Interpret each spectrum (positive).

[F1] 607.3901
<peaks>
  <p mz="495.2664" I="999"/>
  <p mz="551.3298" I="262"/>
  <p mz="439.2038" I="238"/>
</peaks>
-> C38H56O4P+; most likely C38H55O4P as [M+H]+. No structure assigned. Likely class: Organic phosphoric acids and derivatives. RT = 21.1 min.
Possible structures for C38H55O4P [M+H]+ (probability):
CC(C)(C)c1ccc(OP(=O)(Oc2ccc(C(C)(C)C)cc2C(C)(C)C)Oc2ccc(C(C)(C)C)cc2C(C)(C)C)cc1 (in silico), p=0.16
(2-tert-butylphenyl) bis(2,4-ditert-butylphenyl) phosphate, CC(C)(C)c1ccc(OP(=O)(Oc2ccccc2C(C)(C)C)Oc2ccc(C(C)(C)C)cc2C(C)(C)C)c(C(C)(C)C)c1, p=0.04
something else, p=0.80
Assigned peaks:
439.2038 C26H32O4P+ (loss of C12H24)
495.2664 C30H40O4P+ (loss of C8H16)
551.3298 C34H48O4P+ (loss of C4H8)

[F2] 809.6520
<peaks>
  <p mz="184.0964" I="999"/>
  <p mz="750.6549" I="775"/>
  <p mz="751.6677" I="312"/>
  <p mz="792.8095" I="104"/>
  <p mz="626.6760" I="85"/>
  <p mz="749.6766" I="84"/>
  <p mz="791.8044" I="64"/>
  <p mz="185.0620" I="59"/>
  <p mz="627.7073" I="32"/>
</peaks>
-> Likely the lipid SM 42:4;O2 (C47H89N2O6P, [M+H]+). This scan alone may not settle the call. RT = 21.2 min.
Assigned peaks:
184.0964 C9H14NO3+
750.6549 C46H89NO4P+ (loss of CHNO2)

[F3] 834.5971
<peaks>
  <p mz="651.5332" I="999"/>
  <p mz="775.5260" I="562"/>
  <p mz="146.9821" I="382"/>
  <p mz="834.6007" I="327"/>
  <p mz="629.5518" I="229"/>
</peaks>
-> Tentative composition C46H86NNaO8P+. Likely class: Glycerophospholipids. RT = 21.5 min.
Assigned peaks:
146.9821 C2H5NaO4P+
629.5518 C41H73O4+
775.5260 C43H77NaO8P+ (loss of C3H9N)
834.6007 C46H86NNaO8P+ precursor

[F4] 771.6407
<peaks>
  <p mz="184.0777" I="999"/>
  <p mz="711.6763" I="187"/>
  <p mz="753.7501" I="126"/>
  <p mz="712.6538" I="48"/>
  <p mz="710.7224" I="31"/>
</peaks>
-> Tentative composition C44H88N2O6P+. This scan alone may not settle the call. RT = 21.5 min

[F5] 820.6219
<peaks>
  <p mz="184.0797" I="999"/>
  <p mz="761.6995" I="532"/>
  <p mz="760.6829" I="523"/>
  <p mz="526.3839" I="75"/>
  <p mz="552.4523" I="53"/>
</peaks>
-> Tentative composition C48H87NO7P+. Some main peaks are unassigned, so the spectrum may be mixed. RT = 21.6 min

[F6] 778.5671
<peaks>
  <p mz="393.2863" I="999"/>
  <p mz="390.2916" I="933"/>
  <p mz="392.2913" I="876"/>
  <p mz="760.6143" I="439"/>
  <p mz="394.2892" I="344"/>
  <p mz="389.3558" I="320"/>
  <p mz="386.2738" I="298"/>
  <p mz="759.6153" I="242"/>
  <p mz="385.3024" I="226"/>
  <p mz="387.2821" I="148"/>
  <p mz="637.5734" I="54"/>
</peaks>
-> Tentative composition C45H79NO7P+. What was isolated is the M+2 isotope of that ion. RT = 21.6 min

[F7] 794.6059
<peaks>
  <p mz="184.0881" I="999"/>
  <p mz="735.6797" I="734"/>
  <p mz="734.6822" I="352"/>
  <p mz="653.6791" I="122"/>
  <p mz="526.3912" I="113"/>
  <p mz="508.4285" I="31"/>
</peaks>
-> Tentative composition C46H85NO7P+. This scan alone may not settle the call. RT = 21.6 min

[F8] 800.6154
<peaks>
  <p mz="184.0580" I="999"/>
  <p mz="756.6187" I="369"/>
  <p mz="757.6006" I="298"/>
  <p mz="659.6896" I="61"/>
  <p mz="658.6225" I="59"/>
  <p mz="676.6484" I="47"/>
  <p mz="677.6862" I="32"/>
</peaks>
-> Tentative composition C45H87NO8P+. This scan alone may not settle the call. RT = 21.6 min

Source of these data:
Organism or sample type: Homo sapiens
Acquired on: LTQ Velos ETD
Sample: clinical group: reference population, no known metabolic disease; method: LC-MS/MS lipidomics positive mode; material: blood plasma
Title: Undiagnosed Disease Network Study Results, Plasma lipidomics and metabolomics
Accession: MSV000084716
